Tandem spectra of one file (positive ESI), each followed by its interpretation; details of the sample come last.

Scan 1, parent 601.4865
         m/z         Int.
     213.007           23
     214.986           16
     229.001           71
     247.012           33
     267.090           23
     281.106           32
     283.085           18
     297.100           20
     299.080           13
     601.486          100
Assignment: Unknown. Retention time: 3635 s.

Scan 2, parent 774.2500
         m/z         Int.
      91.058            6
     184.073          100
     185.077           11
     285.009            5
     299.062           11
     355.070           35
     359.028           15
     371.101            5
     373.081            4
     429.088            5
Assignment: Likely siloxane background ion. Retention time: 3642 s.

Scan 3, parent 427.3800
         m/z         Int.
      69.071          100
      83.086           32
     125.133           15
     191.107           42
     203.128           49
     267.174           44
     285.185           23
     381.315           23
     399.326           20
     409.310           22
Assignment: By mass alone: 125.133 C9H17+, 83.086 C6H11+, 69.071 C5H9+. Retention time: 3575 s.

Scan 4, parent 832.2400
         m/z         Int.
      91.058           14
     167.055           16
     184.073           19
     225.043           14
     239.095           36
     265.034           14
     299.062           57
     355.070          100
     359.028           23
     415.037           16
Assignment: Likely siloxane background ion. Retention time: 3647 s.

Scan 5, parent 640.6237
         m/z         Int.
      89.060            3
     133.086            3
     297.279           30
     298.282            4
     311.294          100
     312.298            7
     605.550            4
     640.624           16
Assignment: Tentative composition C40H82NO4+. Retention time: 3634 s.
Fragment ions: 297.279: C19H37O2+; 311.294: C20H39O2+; 640.624: precursor
Possible structures for C40H78O4 [M+NH4]+ (probability): 0.18 2-octadecanoyloxyethyl icosanoate, CCCCCCCCCCCCCCCCCCCC(=O)OCCOC(=O)CCCCCCCCCCCCCCCCC; 0.82 other

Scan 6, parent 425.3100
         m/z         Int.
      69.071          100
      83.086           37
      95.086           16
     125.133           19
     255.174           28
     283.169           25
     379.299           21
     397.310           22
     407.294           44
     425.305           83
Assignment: By mass alone: 125.133 C9H17+, 95.086 C7H11+, 83.086 C6H11+, 69.071 C5H9+. Retention time: 3583 s.

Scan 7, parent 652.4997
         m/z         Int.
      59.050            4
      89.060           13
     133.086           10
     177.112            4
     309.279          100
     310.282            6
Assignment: Tentatively CCCCCCCCC=CCCCCCCCC(=O)OCCOCCOCCOCCOCCOCCOCCOCCO or a related isomer (C34H66O10, [M+NH4]+). Likely class: Fatty Acyls. Retention time: 3578 s.
Fragment ions: 309.279: C20H37O2+
Possible structures for C34H66O10 [M+NH4]+ (probability): 0.57 CCCCCCCCC=CCCCCCCCC(=O)OCCOCCOCCOCCOCCOCCOCCOCCO; 0.43 other

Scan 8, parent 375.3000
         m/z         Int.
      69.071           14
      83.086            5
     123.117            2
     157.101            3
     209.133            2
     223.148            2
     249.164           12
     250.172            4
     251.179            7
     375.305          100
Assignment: By mass alone: 157.101 C12H13+, 123.117 C9H15+, 83.086 C6H11+, 69.071 C5H9+. Candidate ion formulas, none certain: C23H39N2O2+, score 0.15. Retention time: 3622 s.

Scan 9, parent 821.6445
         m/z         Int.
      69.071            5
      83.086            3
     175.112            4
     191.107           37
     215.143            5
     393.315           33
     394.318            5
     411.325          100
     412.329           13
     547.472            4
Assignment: Tentative composition C56H85O4+. This ion alone may not settle the call. Retention time: 3603 s.
Fragment ions: 69.071: C5H9+; 175.112: C12H15O+; 191.107: C12H15O2+; 215.143: C15H19O+; 393.315: C28H41O+; 411.325: C28H43O2+

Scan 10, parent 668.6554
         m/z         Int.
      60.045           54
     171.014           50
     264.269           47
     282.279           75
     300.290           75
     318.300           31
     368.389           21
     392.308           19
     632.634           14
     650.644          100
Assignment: Tentatively the lipid Cer 42:0;O3 (C42H85NO4, [M+H]+). Retention time: 3607 s.
Fragment ions: 60.045: C2H6NO+; 264.269: C18H34N+; 282.279: C18H36NO+; 300.290: C18H38NO2+; 318.300: C18H40NO3+; 368.389: C24H50NO+; 632.634: C42H82NO2+; 650.644: C42H84NO3+

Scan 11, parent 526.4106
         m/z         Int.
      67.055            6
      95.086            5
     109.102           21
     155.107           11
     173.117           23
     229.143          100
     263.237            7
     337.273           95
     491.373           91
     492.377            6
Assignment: Ion C30H56NO6+, likely [M+NH4]+ of C30H52O6; structure open. Likely class: Glycerolipids. Retention time: 3607 s.
Fragment ions: 67.055: C5H7+; 95.086: C7H11+; 109.102: C8H13+; 155.107: C9H15O2+; 173.117: C9H17O3+; 229.143: C12H21O4+; 263.237: C18H31O+; 337.273: C21H37O3+; 491.373: C30H51O5+

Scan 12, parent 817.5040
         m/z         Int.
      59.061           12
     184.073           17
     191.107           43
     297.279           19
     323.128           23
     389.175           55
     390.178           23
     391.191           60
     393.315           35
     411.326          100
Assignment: By mass alone: 59.061 C2H7N2+. Retention time: 3618 s.

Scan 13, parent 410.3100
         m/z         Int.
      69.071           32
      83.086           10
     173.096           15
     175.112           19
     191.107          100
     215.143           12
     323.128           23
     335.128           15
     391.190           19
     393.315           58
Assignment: By mass alone: 83.086 C6H11+, 69.071 C5H9+. Retention time: 3608 s.

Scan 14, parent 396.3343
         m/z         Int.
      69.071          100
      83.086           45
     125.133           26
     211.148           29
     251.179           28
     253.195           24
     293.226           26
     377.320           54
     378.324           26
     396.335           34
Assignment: By mass alone: 125.133 C9H17+, 83.086 C6H11+, 69.071 C5H9+. Retention time: 3625 s.

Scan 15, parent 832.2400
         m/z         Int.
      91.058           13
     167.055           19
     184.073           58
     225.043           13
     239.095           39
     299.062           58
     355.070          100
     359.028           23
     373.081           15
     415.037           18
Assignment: Likely siloxane background ion. Retention time: 3606 s.

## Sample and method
Species: Aspergillus nidulans
MS platform: Q Exactive
Preparation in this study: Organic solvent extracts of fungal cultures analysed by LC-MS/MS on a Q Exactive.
Extract: organic solvent extract
Genotype: wild type
Strain: FGSC A4
Data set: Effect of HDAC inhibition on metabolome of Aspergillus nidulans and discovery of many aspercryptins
Keywords: HDAC inhibition, natural products, Secondary Metabolites, aspercryptin, fellutamide
